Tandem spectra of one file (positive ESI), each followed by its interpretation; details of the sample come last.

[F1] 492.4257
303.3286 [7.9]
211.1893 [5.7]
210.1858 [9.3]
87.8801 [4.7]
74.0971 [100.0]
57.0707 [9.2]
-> Best ion formula, uncertain: C27H58NO6+. This ion alone may not settle the call. (p = 0.67). RT = 667 s.
Assigned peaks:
  210.1858 C13H24NO+
  74.0971 C4H12N+
  57.0707 C4H9+

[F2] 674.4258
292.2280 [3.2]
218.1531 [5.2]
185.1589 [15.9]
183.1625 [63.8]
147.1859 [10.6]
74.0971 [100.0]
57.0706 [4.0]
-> Candidate ion formulas, none certain: C38H60NO9+ 0.35. Fragments with one fitting formula: 74.0971 C4H12N+. RT = 658 s

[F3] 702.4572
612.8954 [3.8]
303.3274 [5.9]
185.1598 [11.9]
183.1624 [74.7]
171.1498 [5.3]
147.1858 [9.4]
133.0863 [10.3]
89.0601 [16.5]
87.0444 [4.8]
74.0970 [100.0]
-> Best ion formula, uncertain: C40H64NO9+. This ion alone may not settle the call. (p = 0.57). RT = 660 s.
Assigned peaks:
  87.0444 C4H7O2+
  74.0970 C4H12N+

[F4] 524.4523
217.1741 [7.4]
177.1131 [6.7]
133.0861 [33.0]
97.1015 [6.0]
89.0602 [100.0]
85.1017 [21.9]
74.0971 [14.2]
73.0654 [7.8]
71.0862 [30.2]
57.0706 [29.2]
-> Tentatively CCCCCCCCCCCCCCCCOCCOCCOCCOCCOCCOCCO or a related isomer (C28H58O7, [M+NH4]+). Class: Organooxygen compounds. (p = 0.67). RT = 681 s.
Chance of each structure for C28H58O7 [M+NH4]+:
  0.67 CCCCCCCCCCCCCCCCOCCOCCOCCOCCOCCOCCO
  0.33 not listed
Assigned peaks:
  97.1015 C7H13+
  85.1017 C6H13+
  73.0654 C4H9O+
  71.0862 C5H11+
  57.0706 C4H9+

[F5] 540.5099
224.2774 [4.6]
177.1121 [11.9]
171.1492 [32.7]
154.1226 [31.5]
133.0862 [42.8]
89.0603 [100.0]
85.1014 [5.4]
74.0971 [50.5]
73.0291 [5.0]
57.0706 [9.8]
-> Fragments with one fitting formula: 171.1492 C9H19N2O+, 133.0862 C6H13O3+, 89.0603 C4H9O2+, 85.1014 C6H13+, 74.0971 C4H12N+. RT = 657 s

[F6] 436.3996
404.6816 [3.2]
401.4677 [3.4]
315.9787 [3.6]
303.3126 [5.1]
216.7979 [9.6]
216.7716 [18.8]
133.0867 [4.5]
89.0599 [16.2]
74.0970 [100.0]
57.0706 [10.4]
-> Ion formula C24H54NO5+; adduct and structure open. A better scan would help confirm this. (p = 0.97). RT = 653 s.
Assigned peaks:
  57.0706 C4H9+

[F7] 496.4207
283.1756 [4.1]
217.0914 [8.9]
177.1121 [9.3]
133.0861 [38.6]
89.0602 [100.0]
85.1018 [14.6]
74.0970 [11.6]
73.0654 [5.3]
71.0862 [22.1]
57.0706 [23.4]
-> Tentatively 3,6,9,12,15,18-Hexaoxadotriacontan-1-ol, CCCCCCCCCCCCCCOCCOCCOCCOCCOCCOCCO or a related isomer (C26H54O7, [M+NH4]+). Class: Organooxygen compounds. (p = 0.57). RT = 656 s.
Chance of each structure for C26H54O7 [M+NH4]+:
  0.57 3,6,9,12,15,18-Hexaoxadotriacontan-1-ol, CCCCCCCCCCCCCCOCCOCCOCCOCCOCCOCCO
  0.43 not listed
Assigned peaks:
  283.1756 C12H27O7+
  85.1018 C6H13+
  73.0654 C4H9O+
  71.0862 C5H11+
  57.0706 C4H9+

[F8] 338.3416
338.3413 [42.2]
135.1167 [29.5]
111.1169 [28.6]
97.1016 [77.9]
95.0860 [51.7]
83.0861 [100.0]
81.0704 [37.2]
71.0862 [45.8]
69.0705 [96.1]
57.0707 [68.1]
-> C22H44NO+; most likely C22H43NO as [M+H]+. No structure assigned. Class: Fatty Acyls. (p = 0.93). RT = 664 s.
Assigned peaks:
  338.3413 C22H44NO+ precursor
  135.1167 C10H15+
  111.1169 C8H15+
  97.1016 C7H13+
  95.0860 C7H11+
  83.0861 C6H11+
  81.0704 C6H9+
  71.0862 C5H11+
  69.0705 C5H9+
  57.0707 C4H9+

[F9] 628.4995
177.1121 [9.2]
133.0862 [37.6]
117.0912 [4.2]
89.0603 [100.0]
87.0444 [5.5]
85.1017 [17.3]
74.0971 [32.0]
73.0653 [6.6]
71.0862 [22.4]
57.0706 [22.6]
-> Best ion formula, uncertain: C32H70NO10+. Class: Organooxygen compounds. (p = 0.88). RT = 653 s.
Assigned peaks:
  177.1121 C8H17O4+
  133.0862 C6H13O3+
  117.0912 C6H13O2+
  89.0603 C4H9O2+
  87.0444 C4H7O2+
  85.1017 C6H13+
  73.0653 C4H9O+
  71.0862 C5H11+
  57.0706 C4H9+

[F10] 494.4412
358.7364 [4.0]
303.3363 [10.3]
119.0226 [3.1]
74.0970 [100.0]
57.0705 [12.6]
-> Fragments with one fitting formula: 74.0970 C4H12N+, 57.0705 C4H9+. RT = 678 s

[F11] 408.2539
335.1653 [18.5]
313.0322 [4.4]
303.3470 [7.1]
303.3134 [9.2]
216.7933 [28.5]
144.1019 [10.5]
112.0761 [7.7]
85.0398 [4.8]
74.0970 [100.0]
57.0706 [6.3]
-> Candidate ion formulas, none certain: C26H34NO3+ 0.58. If right, neutral C26H33NO3, [M+H]+. Assuming C26H34NO3+: assigned ions: 335.1653 C22H23O3+, 144.1019 C7H14NO2+, 112.0761 C6H10NO+, 74.0970 C4H12N+, 57.0706 C4H9+. RT = 670 s

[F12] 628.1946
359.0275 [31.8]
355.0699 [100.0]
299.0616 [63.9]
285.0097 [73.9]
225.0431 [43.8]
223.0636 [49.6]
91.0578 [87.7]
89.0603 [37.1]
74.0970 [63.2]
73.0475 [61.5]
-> Likely siloxane background ion. (p = 0.95). RT = 668 s

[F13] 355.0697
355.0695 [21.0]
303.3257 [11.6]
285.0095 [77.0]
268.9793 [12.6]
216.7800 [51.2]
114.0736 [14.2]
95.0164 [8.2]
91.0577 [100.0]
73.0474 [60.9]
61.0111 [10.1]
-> Likely siloxane background ion. (p = 0.95). RT = 668 s

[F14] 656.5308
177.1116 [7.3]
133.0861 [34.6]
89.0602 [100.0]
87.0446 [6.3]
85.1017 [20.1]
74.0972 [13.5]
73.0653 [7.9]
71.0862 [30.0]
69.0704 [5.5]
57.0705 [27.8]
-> Likely CCCCCCCCCCCCCCCCOCCOCCOCCOCCOCCOCCOCCOCCOCCO or a close isomer (C34H70O10, [M+NH4]+). Class: Organooxygen compounds. (p = 0.71). RT = 679 s.
Chance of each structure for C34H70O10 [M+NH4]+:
  0.71 CCCCCCCCCCCCCCCCOCCOCCOCCOCCOCCOCCOCCOCCOCCO
  0.29 not listed
Assigned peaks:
  87.0446 C4H7O2+
  85.1017 C6H13+
  73.0653 C4H9O+
  71.0862 C5H11+
  69.0704 C5H9+
  57.0705 C4H9+

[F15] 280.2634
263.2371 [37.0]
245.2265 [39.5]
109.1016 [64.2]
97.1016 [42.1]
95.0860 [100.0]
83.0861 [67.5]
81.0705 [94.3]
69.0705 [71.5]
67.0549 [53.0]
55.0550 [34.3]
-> Tentatively the lipid FA 18:2 amide (C18H33NO, [M+H]+). (p = 0.66). RT = 655 s.
Assigned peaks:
  263.2371 C18H31O+ (loss of NH3)
  245.2265 C18H29+ (loss of H2O + NH3)
  109.1016 C8H13+
  97.1016 C7H13+
  95.0860 C7H11+
  83.0861 C6H11+
  81.0705 C6H9+
  69.0705 C5H9+
  67.0549 C5H7+
  55.0550 C4H7+

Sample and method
Source given for the study: environmental samples
Acquired on: Q Exactive HF
Preparation in this study: Seawater DOM solid-phase extracted on PPL cartridges; LC-MS/MS in positive mode on a Q Exactive HF.
Study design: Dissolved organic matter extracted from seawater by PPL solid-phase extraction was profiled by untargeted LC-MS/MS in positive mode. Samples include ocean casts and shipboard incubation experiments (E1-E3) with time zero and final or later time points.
This injection: method: LC-MS/MS positive mode, Q Exactive HF; material: seawater dissolved organic matter; extract: PPL solid-phase extraction; setting: incubation experiment E1
Dataset: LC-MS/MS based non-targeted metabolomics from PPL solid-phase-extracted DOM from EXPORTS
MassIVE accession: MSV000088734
